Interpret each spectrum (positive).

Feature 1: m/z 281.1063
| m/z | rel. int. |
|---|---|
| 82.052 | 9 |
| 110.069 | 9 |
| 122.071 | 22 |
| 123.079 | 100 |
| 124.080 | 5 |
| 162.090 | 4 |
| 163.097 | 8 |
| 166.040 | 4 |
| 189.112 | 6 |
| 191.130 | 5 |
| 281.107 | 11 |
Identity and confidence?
Tentatively Cc1ncc(Cn2c(C)c(CCO)sc2=O)c(N)n1 (C12H16N4O2S, [M+H]+). Elutes at 0.9 min.
Possible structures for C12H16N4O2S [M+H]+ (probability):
- Cc1ncc(Cn2c(C)c(CCO)sc2=O)c(N)n1 (63%)
- not listed (37%)
Annotated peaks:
- 122.071: C6H8N3+
- 123.079: C6H9N3+•
- 162.090: C10H12NO+
- 163.097: C8H11N4+
- 189.112: C10H13N4+ (loss of C2H4O2S)
- 281.107: C12H17N4O2S+ precursor

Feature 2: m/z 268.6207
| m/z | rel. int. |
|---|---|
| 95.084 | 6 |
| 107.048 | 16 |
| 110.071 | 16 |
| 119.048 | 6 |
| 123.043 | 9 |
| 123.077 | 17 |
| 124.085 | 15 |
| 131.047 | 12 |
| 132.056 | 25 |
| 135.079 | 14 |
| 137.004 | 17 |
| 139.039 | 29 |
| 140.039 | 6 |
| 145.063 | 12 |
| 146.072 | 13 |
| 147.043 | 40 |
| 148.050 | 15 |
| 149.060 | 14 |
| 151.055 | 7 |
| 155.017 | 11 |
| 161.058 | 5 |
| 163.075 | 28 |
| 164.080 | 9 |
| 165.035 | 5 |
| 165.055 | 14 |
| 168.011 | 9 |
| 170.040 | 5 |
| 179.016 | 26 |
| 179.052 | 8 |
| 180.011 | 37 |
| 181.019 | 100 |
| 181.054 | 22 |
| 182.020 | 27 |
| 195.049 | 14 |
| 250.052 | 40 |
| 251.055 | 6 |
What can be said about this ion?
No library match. No confident formula. Elutes at 2.9 min.

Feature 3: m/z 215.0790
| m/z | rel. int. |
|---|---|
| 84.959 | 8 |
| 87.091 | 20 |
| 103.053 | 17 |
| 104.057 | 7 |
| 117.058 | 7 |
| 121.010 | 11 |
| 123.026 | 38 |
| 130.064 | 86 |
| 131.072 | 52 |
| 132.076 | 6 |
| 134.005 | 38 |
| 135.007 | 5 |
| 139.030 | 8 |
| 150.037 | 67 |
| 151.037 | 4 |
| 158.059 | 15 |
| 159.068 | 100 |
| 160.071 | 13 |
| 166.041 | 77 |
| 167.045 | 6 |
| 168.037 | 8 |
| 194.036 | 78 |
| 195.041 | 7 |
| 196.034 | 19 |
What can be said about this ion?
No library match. No confident formula. Low-mass fragments fit 130.064 C9H8N+, 103.053 C8H7+, 87.091 C4H11N2+. Possible markers: 130.064 (indole methylene). Elutes at 2.9 min.

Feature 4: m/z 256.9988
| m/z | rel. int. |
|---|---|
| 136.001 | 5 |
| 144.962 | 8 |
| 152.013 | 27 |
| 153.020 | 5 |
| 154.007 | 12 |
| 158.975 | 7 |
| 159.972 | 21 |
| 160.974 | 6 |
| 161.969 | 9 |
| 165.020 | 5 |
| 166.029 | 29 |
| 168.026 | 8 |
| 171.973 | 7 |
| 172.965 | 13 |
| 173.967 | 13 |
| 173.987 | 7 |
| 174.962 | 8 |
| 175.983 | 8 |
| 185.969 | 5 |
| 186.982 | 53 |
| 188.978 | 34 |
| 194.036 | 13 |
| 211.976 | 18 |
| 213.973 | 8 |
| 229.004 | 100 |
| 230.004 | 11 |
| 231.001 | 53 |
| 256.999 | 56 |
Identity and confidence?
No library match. No confident formula. Losses from the precursor: CO to 229.004, CH3NO to 211.976. Elutes at 3.3 min.

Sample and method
Organism: Homo sapiens
Mass spectrometer: maXis
Study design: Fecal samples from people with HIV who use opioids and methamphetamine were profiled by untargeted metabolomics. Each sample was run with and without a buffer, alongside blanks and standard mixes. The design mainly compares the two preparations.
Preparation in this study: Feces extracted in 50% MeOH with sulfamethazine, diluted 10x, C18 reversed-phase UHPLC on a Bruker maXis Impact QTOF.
Treatment: no buffer
Method: C18 RP-UHPLC, Bruker maXis Impact
Material: feces
Clinical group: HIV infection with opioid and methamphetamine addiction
Extract: 50% methanol
Data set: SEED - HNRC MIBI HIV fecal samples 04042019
